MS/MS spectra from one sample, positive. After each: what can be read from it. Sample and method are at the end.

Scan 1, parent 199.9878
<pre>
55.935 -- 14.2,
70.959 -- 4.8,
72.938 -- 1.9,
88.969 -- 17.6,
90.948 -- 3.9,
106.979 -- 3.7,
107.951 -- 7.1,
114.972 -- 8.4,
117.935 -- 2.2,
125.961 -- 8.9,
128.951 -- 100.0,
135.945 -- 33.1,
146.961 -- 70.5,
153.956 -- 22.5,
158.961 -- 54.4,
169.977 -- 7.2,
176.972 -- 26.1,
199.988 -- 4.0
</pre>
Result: Likely inorganic or metal-containing ion. RT 152 s.

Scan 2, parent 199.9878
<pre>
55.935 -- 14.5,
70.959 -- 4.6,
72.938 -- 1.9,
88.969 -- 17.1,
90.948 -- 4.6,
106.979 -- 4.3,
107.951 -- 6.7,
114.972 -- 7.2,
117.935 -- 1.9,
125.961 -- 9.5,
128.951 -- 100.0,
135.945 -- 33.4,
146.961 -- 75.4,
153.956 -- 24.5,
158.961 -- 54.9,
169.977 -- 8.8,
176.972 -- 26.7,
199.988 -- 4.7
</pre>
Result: Likely inorganic or metal-containing ion. RT 164 s.

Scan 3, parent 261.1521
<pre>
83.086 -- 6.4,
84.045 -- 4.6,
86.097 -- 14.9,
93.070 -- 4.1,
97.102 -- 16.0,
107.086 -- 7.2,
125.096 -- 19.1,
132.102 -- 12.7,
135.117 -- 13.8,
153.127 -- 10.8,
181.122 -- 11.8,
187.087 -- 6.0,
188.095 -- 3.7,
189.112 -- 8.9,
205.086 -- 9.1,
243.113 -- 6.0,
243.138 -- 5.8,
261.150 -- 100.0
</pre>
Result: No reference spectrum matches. Formula: undetermined. Fragments with one fitting formula: 153.127 C10H17O+, 132.102 C6H14NO2+, 125.096 C8H13O+, 97.102 C7H13+, 83.086 C6H11+. RT 165 s.

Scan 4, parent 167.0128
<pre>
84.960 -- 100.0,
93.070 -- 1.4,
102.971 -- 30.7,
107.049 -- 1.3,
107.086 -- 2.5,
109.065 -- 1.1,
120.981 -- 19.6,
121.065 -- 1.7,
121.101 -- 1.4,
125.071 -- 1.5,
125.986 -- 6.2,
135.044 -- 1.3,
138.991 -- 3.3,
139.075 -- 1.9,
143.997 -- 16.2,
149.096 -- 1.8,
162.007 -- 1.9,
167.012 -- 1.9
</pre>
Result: Likely inorganic or metal-containing ion. RT 155 s.

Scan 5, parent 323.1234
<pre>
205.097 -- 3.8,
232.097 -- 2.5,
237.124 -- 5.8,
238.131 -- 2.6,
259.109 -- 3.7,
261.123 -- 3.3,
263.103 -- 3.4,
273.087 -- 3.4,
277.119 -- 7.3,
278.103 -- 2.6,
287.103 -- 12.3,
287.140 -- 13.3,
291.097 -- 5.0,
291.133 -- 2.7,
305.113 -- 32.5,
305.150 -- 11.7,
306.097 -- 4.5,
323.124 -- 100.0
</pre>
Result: Ion C15H19N2O6+, likely [M+H]+ of C15H18N2O6; structure open. RT 157 s.
Fragment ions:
m/z 323.124 C15H19N2O6+ precursor
m/z 306.097 C15H16NO6+ (NH3 lost)
m/z 305.113 C15H17N2O5+ (H2O lost)
m/z 287.103 C15H15N2O4+ (2 H2O lost)
m/z 278.103 C14H16NO5+ (CH3NO lost)
m/z 277.119 C14H17N2O4+ (CH2O2 lost)
m/z 273.087 C14H13N2O4+ (CH6O2 lost)
m/z 263.103 C13H15N2O4+ (C2H4O2 lost)
m/z 261.123 C14H17N2O3+ (CH2O3 lost)
m/z 259.109 C14H15N2O3+ (CH2O2 + H2O lost)
m/z 237.124 C12H17N2O3+ (C3H2O3 lost)
m/z 232.097 C13H14NO3+ (C2H5NO3 lost)
m/z 205.097 C11H13N2O2+

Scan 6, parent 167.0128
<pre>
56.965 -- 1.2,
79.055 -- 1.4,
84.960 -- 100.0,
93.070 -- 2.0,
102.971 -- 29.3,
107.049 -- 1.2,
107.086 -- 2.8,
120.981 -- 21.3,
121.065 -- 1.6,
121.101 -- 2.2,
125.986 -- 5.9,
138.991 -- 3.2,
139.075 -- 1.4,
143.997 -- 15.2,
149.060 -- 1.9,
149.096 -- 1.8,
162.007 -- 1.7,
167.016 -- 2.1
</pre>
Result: Likely inorganic or metal-containing ion. This scan alone may not settle the call. RT 148 s.

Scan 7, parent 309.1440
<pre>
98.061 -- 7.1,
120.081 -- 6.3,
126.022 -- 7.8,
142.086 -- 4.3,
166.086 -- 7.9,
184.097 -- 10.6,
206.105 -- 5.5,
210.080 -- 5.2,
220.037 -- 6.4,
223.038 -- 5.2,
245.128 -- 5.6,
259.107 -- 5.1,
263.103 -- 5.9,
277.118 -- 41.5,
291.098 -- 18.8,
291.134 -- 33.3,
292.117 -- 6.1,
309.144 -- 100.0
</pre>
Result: Ion C15H21N2O5+, likely [M+H]+ of C15H20N2O5; structure open. RT 147 s.
Fragment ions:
m/z 309.144 C15H21N2O5+ precursor
m/z 291.134 C15H19N2O4+ (H2O lost)
m/z 277.118 C14H17N2O4+ (CH4O lost)
m/z 263.103 C13H15N2O4+ (C2H6O lost)
m/z 259.107 C14H15N2O3+ (CH6O2 lost)
m/z 245.128 C14H17N2O2+ (CH2O2 + H2O lost)
m/z 220.037 C11H8O5+•
m/z 210.080 C13H10N2O+•
m/z 206.105 C11H14N2O2+•
m/z 184.097 C9H14NO3+
m/z 166.086 C9H12NO2+
m/z 142.086 C7H12NO2+
m/z 120.081 C8H10N+
m/z 98.061 C5H8NO+

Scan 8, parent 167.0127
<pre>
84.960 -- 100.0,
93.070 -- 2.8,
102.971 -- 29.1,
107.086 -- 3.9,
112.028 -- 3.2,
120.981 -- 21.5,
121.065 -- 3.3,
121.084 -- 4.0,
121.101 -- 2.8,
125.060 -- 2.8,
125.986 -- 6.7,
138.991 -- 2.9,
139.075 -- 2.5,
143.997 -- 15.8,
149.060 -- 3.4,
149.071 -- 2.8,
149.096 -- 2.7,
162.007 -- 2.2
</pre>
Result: Likely inorganic or metal-containing ion. RT 176 s.

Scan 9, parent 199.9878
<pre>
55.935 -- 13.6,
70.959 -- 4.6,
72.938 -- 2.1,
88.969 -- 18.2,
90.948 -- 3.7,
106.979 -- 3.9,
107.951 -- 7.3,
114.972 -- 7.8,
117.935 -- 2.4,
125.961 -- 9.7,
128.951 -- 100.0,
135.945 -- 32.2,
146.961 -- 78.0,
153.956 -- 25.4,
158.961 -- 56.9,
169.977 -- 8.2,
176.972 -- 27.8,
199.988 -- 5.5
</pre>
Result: Likely inorganic or metal-containing ion. RT 158 s.

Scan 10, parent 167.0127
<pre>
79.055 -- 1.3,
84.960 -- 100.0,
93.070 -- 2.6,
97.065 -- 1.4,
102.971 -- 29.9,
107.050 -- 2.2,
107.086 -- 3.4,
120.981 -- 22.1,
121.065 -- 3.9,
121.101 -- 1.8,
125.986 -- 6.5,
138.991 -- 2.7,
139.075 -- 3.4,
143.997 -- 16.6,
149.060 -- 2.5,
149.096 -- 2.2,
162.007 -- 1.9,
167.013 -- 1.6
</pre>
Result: Likely inorganic or metal-containing ion. RT 161 s.

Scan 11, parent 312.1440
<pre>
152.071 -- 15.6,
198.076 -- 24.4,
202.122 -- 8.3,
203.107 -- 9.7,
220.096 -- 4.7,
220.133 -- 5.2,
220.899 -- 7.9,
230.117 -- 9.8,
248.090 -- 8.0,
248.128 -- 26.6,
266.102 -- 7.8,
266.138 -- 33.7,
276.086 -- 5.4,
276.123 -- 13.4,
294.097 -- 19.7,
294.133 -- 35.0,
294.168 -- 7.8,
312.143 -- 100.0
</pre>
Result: Ion C15H22NO6+, likely [M+H]+ of C15H21NO6; structure open. Likely class: Carboxylic acids and derivatives. RT 180 s.
Possible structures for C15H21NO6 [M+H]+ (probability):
38% Domoic acid, CC(=CC=CC(C)C(=O)O)C1CNC(C(=O)O)C1CC(=O)O
62% none of these
Fragment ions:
m/z 312.143 C15H22NO6+ precursor
m/z 276.123 C15H18NO4+ (2 H2O lost)
m/z 266.138 C14H20NO4+ (CH2O2 lost)
m/z 266.102 C13H16NO5+ (C2H6O lost)
m/z 248.128 C14H18NO3+ (CH2O2 + H2O lost)
m/z 230.117 C14H16NO2+ (CH6O4 lost)
m/z 220.133 C13H18NO2+ (C2H4O4 lost)
m/z 203.107 C13H15O2+
m/z 202.122 C13H16NO+
m/z 198.076 C9H12NO4+
m/z 152.071 C8H10NO2+

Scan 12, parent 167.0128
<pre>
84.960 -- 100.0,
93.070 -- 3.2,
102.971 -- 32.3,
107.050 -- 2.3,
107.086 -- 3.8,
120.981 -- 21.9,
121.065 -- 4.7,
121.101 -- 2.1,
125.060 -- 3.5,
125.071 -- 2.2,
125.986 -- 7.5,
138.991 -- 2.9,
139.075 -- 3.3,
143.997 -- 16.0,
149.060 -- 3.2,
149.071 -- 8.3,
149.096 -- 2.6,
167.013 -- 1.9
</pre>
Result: Likely inorganic or metal-containing ion. RT 167 s.

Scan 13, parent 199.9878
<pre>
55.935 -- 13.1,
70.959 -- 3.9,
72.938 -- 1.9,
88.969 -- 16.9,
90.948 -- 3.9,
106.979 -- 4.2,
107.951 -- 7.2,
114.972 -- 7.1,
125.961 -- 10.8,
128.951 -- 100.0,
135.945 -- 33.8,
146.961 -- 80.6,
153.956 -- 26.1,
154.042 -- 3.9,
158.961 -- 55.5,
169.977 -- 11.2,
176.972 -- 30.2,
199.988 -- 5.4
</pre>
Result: Likely inorganic or metal-containing ion. RT 170 s.

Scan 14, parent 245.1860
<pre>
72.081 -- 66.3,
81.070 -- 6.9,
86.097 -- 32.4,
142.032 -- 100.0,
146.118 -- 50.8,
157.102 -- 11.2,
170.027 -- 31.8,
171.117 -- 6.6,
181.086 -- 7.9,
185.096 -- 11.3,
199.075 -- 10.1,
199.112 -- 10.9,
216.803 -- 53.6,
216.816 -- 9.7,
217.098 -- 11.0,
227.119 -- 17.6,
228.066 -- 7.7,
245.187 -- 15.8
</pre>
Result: Composition C12H25N2O3+; not identified further. This scan alone may not settle the call. RT 172 s.

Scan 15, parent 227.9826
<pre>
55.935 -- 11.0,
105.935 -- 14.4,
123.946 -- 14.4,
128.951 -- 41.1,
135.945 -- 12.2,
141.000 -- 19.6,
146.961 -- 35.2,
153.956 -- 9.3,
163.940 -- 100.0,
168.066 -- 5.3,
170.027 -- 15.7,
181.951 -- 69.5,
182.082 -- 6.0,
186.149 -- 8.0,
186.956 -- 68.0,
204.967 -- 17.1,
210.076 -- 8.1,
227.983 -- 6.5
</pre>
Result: Likely inorganic or metal-containing ion. RT 153 s.

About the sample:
Source given for the study: environmental samples
Preparation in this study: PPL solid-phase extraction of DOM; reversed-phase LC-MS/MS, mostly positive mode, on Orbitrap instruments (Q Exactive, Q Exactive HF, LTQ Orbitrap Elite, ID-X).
Run details: extract: PPL solid-phase extraction; method: laboratory 8; material: algae extract 45% in marine DOM
Title: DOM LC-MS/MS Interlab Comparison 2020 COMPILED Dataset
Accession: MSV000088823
